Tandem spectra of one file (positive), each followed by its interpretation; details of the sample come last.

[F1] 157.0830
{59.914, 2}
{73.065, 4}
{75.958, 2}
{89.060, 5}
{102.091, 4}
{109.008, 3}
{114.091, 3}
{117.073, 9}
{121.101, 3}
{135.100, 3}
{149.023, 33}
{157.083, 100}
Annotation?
The ion is C6H14NaO3+. Another ion of the same compound would help confirm this. Retention 13.8 min.

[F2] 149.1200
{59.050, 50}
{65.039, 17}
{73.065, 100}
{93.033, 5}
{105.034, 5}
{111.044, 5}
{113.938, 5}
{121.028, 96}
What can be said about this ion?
No formula scored well. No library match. Retention 13.8 min.

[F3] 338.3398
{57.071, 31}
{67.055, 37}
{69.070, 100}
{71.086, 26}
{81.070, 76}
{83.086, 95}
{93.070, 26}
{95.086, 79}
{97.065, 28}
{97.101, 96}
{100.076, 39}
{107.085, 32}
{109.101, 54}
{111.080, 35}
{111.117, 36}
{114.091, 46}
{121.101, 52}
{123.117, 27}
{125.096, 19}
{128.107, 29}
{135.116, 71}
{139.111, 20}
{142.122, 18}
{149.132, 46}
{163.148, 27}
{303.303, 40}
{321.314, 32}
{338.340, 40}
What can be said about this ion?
C22H44NO+; most likely C22H43NO as [M+H]+. No structure assigned. Retention 13.8 min.
Annotated peaks: 57.071 C4H9+; 67.055 C5H7+; 69.070 C5H9+; 71.086 C5H11+; 81.070 C6H9+; 83.086 C6H11+; 93.070 C7H9+; 95.086 C7H11+; 97.065 C6H9O+; 97.101 C7H13+; 100.076 C5H10NO+; 107.085 C8H11+; 109.101 C8H13+; 111.080 C7H11O+; 111.117 C8H15+; 114.091 C6H12NO+; 121.101 C9H13+; 123.117 C9H15+; 125.096 C8H13O+; 128.107 C7H14NO+; 135.116 C10H15+; 139.111 C9H15O+; 142.122 C8H16NO+; 149.132 C11H17+; 163.148 C12H19+; 303.303 C22H39+ (H2O + NH3 lost); 321.314 C22H41O+ (NH3 lost); 338.340 precursor

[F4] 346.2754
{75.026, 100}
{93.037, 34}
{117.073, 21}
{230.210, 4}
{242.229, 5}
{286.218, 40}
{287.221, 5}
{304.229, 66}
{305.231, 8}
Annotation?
Losses from the precursor: C3H6 to 304.229. Formula candidates: C19H40NO2S+, score 0.11. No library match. Retention 13.8 min.

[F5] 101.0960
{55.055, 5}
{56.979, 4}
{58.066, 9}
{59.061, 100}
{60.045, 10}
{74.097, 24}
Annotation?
Tentative composition C6H13O+. This scan alone may not settle the call. Much of the strong signal is not assigned to this ion. Retention 13.8 min.

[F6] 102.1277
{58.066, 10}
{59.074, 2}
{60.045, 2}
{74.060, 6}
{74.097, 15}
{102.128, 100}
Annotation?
C6H16N+; most likely C6H15N as [M+H]+. No structure assigned. Retention 13.9 min.
Annotated peaks: 58.066 C3H8N+ (C3H8 lost); 74.097 C4H12N+ (C2H4 lost); 102.128 precursor
Candidates for C6H15N [M+H]+, with the chance of each: Triethylamine, CCN(CC)CC (0.43); not listed (0.57)

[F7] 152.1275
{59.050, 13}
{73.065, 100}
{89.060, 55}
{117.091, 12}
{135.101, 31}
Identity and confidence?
Likely 2-(2-Ethoxyethoxy)ethanol, CCOCCOCCO (C6H14O3, [M+NH4]+). Retention 13.9 min.
Annotated peaks: 59.050 C3H7O+ (C3H11NO2 lost); 73.065 C4H9O+ from *CCOCC; 89.060 C4H9O2+ (C2H9NO lost); 117.091 C6H13O2+ (H2O + NH3 lost); 135.101 C6H15O3+ (NH3 lost)
Candidates for C6H14O3 [M+NH4]+, with the chance of each: 2-(2-Ethoxyethoxy)ethanol, CCOCCOCCO (0.81); not listed (0.19)

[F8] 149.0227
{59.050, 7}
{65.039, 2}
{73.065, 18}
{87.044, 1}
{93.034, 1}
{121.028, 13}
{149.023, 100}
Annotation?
The ion is C8H5O3+. Retention 13.9 min.

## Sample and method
The study covers: Bacteria, Fungi
Acquired on: Q Exactive Plus
Material: building material coupon swab
Setting: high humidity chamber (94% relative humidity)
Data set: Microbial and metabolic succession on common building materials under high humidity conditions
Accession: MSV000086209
